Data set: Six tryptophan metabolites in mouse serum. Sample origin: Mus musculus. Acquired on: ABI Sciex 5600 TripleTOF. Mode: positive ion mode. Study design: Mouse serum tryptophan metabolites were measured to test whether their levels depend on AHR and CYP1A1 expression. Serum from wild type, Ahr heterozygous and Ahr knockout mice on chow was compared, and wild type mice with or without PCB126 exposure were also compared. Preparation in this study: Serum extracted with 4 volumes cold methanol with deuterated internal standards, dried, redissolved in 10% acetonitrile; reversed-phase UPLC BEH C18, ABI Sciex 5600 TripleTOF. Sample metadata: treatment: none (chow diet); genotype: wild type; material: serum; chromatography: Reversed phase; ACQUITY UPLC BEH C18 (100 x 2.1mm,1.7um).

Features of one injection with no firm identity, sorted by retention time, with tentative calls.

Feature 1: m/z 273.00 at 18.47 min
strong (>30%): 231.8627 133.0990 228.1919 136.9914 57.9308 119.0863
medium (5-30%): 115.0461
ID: Likely inorganic or metal-containing ion. A better scan would help confirm this. Estimated probability 0.78.

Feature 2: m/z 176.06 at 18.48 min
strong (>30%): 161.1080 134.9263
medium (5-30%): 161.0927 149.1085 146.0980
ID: Likely inorganic or metal-containing ion. A better scan would help confirm this. Estimated probability 0.78.

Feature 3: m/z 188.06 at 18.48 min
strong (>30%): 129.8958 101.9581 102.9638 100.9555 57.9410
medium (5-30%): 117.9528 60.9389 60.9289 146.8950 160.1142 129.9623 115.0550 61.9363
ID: Likely inorganic or metal-containing ion. A better scan would help confirm this. Estimated probability 0.78.

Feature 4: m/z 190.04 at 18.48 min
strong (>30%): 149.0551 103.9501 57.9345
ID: Likely inorganic or metal-containing ion. A better scan would help confirm this. Estimated probability 0.78.

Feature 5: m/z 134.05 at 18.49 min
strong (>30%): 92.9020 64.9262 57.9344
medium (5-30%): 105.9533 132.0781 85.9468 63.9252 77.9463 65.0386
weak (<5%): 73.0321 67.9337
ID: Likely inorganic or metal-containing ion. Estimated probability 0.80.

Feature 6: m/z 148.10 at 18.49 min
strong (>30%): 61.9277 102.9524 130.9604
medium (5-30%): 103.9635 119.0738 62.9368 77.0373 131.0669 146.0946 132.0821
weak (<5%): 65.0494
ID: Likely inorganic or metal-containing ion. Estimated probability 0.80.

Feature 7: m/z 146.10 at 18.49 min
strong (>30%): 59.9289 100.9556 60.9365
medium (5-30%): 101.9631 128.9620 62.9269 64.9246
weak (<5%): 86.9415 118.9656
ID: Likely inorganic or metal-containing ion. Estimated probability 0.80.

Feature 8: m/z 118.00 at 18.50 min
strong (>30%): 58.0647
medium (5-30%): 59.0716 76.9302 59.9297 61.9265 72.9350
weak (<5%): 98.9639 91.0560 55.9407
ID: Likely inorganic or metal-containing ion. A better scan would help confirm this. Estimated probability 0.78.

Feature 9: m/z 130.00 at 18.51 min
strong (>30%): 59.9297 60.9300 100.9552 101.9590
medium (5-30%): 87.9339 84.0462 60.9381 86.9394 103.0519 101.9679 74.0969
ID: Likely inorganic or metal-containing ion. Estimated probability 0.80.

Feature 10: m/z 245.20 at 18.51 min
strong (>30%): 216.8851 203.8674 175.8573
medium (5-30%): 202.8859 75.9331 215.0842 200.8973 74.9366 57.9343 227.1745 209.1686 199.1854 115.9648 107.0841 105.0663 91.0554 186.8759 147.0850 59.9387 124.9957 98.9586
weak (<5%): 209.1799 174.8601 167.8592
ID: Likely inorganic or metal-containing ion. Estimated probability 0.80.

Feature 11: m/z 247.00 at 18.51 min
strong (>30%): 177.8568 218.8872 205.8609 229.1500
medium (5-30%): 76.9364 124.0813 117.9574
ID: Likely inorganic or metal-containing ion. Estimated probability 0.80.

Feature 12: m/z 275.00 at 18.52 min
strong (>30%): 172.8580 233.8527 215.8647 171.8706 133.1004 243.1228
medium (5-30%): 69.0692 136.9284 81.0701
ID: Likely inorganic or metal-containing ion. A better scan would help confirm this. Estimated probability 0.78.

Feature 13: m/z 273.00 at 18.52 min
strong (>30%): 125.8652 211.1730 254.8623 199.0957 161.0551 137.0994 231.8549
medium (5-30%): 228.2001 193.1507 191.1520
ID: Likely inorganic or metal-containing ion. A better scan would help confirm this. Estimated probability 0.78.

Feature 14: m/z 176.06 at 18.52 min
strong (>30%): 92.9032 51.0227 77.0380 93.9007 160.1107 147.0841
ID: Likely inorganic or metal-containing ion. A better scan would help confirm this. Estimated probability 0.78.

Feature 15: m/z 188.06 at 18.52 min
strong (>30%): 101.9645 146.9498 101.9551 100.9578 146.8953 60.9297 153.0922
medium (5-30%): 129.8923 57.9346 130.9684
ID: Likely inorganic or metal-containing ion. A better scan would help confirm this. Estimated probability 0.78.

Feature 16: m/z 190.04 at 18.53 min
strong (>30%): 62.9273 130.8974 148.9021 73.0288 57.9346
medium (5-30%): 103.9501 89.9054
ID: Likely inorganic or metal-containing ion. A better scan would help confirm this. Estimated probability 0.78.

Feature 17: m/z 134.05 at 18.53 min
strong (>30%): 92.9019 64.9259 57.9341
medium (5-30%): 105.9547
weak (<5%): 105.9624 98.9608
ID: Likely inorganic or metal-containing ion. Estimated probability 0.80.

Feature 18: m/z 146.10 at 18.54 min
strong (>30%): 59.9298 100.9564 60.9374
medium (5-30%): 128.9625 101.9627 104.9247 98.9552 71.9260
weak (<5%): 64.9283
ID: Likely inorganic or metal-containing ion. Estimated probability 0.80.

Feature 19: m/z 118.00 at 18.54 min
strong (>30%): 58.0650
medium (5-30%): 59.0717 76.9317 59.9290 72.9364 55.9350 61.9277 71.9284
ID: Likely inorganic or metal-containing ion. A better scan would help confirm this. Estimated probability 0.78.
